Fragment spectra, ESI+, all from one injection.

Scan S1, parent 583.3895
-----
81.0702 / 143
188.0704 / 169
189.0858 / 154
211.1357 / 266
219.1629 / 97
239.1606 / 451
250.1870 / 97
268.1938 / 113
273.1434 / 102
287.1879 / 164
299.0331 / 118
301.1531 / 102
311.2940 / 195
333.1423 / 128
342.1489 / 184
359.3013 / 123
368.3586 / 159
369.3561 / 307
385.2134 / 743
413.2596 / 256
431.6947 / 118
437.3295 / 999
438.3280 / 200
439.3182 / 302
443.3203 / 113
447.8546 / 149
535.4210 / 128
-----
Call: Best ion formula, uncertain: C30H56NaO9+. This scan alone may not settle the call. RT = 6.4 min

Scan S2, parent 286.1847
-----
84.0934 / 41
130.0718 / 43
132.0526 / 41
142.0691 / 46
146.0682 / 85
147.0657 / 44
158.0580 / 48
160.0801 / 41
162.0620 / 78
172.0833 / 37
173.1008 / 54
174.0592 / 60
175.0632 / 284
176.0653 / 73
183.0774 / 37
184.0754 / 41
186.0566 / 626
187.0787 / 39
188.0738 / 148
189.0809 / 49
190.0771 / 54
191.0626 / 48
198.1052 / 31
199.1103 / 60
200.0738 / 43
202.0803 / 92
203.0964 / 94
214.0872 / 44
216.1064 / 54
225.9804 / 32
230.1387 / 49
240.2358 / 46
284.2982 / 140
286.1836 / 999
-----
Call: Likely calcium adduct ion: CaC15H29NNa+. This scan alone may not settle the call. RT = 6.6 min

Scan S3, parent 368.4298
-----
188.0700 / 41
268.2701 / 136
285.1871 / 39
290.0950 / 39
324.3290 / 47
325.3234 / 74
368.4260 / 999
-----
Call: Best ion formula, uncertain: C25H54N+. This scan alone may not settle the call. RT = 7.0 min

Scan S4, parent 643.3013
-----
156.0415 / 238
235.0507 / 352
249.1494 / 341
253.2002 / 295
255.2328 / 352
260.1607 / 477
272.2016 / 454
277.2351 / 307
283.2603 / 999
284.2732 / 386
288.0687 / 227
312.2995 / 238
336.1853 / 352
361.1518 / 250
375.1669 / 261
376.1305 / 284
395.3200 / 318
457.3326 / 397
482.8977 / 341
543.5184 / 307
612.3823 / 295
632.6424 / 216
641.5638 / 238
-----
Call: Likely formula C33H50O7P2 ([M+Na]+, ion C33H50NaO7P2+). Another ion of the same compound would help confirm this. RT = 7.1 min.
Peak assignments: 255.2328 C16H31O2+; 277.2351 C15H33O4+; 283.2603 C18H35O2+; 395.3200 C24H43O4+

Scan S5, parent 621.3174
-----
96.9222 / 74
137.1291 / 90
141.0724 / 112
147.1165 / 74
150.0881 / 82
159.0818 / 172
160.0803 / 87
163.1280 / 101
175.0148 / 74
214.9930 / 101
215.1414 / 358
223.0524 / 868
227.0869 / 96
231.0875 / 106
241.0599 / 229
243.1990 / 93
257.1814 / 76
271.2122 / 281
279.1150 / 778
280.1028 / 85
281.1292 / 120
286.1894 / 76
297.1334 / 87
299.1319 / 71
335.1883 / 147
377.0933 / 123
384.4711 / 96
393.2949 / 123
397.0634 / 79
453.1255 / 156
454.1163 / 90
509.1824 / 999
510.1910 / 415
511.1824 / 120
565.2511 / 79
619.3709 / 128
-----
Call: Likely formula C33H50O7P2 ([M+H]+, ion C33H51O7P2+). This scan alone may not settle the call. RT = 7.1 min.
Peak assignments: 147.1165 C11H15+; 159.0818 C11H11O+; 175.0148 C6H8O4P+; 215.1414 C15H19O+; 227.0869 C18H11+; 241.0599 C11H14O4P+; 377.0933 C15H23O7P2+; 397.0634 C17H19O7P2+; 453.1255 C21H27O7P2+; 509.1824 C25H35O7P2+; 565.2511 C29H43O7P2+
Ranked candidates for C33H50O7P2 [M+H]+: CC(C)(C)c1ccc(OP2OCC3(CO2)COP(=O)(Oc2ccc(C(C)(C)C)cc2C(C)(C)C)OC3)c(C(C)(C)C)c1 (10%); something else (90%)

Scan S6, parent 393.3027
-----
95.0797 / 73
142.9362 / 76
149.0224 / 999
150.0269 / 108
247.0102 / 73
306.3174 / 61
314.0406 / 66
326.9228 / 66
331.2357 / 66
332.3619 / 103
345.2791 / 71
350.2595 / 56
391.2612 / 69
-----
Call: Best ion formula, uncertain: C22H42NaO4+. This scan alone may not settle the call. RT = 7.2 min

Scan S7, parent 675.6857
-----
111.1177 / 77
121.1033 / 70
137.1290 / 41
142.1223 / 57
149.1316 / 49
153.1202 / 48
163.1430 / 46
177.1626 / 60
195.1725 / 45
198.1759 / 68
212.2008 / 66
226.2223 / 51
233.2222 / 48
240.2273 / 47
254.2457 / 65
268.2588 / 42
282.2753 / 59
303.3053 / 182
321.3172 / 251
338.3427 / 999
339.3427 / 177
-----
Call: Best ion formula, uncertain: C44H87N2O2+. This scan alone may not settle the call. RT = 7.2 min.
Peak assignments: 111.1177 C8H15+; 142.1223 C8H16NO+; 149.1316 C11H17+; 163.1430 C7H19N2O2+; 177.1626 C13H21+; 195.1725 C13H23O+; 212.2008 C13H26NO+; 233.2222 C12H29N2O2+; 254.2457 C16H32NO+; 303.3053 C22H39+; 321.3172 C22H41O+; 338.3427 C22H44NO+

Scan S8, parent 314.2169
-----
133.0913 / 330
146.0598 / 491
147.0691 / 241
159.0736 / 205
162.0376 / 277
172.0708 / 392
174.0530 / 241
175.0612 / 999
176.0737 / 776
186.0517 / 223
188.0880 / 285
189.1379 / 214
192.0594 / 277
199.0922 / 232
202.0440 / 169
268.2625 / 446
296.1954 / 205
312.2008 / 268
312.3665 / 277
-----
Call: Likely metal adduct ion. This scan alone may not settle the call. RT = 7.2 min

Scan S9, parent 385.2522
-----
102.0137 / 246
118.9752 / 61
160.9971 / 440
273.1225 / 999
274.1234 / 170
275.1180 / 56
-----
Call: Likely formula C19H36N4S2 ([M+H]+, ion C19H37N4S2+). RT = 7.3 min.
Peak assignments: 273.1225 C11H21N4S2+
Ranked candidates for C19H36N4S2 [M+H]+: 6-(dioctylamino)-1H-1,3,5-triazine-2,4-dithione, CCCCCCCCN(CCCCCCCC)c1nc(=S)[nH]c(=S)[nH]1 (10%); 6-[bis(2-ethylhexyl)amino]-1H-1,3,5-triazine-2,4-dithione, CCCCC(CC)CN(CC(CC)CCCC)c1nc(=S)[nH]c(=S)[nH]1 (6%); something else (84%)

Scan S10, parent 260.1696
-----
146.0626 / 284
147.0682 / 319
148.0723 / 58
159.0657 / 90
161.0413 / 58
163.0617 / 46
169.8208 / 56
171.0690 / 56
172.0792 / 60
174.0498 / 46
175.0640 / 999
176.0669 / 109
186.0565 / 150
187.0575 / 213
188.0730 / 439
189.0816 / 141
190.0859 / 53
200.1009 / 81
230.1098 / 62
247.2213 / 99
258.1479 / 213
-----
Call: Likely calcium adduct ion: CaC15H26N+. This scan alone may not settle the call. RT = 7.3 min

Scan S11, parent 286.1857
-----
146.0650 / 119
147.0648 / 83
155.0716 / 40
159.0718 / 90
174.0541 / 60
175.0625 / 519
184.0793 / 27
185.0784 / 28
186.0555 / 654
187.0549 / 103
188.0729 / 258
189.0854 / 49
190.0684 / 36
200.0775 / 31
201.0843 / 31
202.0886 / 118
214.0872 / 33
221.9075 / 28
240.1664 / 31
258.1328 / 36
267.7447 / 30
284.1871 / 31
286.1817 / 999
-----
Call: Likely calcium adduct ion: CaC15H29NNa+. RT = 7.3 min

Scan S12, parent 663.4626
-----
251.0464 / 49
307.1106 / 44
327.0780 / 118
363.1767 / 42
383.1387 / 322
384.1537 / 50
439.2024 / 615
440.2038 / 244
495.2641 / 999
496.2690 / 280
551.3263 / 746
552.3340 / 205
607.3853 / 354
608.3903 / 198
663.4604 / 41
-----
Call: [M+H]+ of C42H63O4P, probably Tris(2,4-di-tert-butylphenyl)phosphate, CC(C)(C)c1ccc(OP(=O)(Oc2ccc(C(C)(C)C)cc2C(C)(C)C)Oc2ccc(C(C)(C)C)cc2C(C)(C)C)c(C(C)(C)C)c1. Class: Organic phosphoric acids and derivatives. RT = 7.5 min.
Peak assignments: 363.1767 C27H23O+; 383.1387 C22H24O4P+; 439.2024 C26H32O4P+; 495.2641 C30H40O4P+; 551.3263 C34H48O4P+; 607.3853 C38H56O4P+; 663.4604 C42H64O4P+ (precursor)
Ranked candidates for C42H63O4P [M+H]+: Tris(2,4-di-tert-butylphenyl)phosphate, CC(C)(C)c1ccc(OP(=O)(Oc2ccc(C(C)(C)C)cc2C(C)(C)C)Oc2ccc(C(C)(C)C)cc2C(C)(C)C)c(C(C)(C)C)c1 (83%); something else (17%)

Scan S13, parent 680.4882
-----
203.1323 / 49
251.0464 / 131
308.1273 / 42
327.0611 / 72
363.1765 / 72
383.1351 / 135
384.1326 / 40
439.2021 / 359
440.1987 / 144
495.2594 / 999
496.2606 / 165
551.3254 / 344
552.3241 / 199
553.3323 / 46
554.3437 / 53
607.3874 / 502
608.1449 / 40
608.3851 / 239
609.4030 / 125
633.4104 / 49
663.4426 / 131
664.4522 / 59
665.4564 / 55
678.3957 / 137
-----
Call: The ion is C42H67NO4P+. Class: Organic phosphoric acids and derivatives. RT = 7.5 min.
Peak assignments: 363.1765 C27H23O+; 384.1326 C21H23NO4P+; 439.2021 C26H32O4P+; 440.1987 C25H31NO4P+; 551.3254 C34H48O4P+; 552.3241 C33H47NO4P+; 554.3437 C33H49NO4P+; 607.3874 C38H56O4P+; 608.3851 C37H55NO4P+; 609.4030 C38H58O4P+; 664.4522 C41H63NO4P+

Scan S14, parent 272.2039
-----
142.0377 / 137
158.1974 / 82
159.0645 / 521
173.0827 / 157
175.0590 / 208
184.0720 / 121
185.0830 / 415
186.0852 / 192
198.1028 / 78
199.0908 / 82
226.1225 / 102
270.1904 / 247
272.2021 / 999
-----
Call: Best ion formula, uncertain: C18H26NO+. This scan alone may not settle the call. RT = 7.8 min

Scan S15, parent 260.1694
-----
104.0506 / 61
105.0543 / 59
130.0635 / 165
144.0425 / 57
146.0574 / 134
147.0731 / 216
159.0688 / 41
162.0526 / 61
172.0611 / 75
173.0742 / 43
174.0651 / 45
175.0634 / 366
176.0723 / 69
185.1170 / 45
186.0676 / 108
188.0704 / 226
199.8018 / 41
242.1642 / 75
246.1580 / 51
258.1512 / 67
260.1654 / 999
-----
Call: Likely calcium adduct ion: CaC15H26N+. This scan alone may not settle the call. RT = 7.9 min

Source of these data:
Organism: Pseudomonas aeruginosa
Mass spectrometer: microTOF LC
Preparation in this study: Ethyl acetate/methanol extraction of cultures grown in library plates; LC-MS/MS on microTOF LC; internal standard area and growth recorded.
Strain: PA14
Extract: ethyl acetate/methanol
Genotype: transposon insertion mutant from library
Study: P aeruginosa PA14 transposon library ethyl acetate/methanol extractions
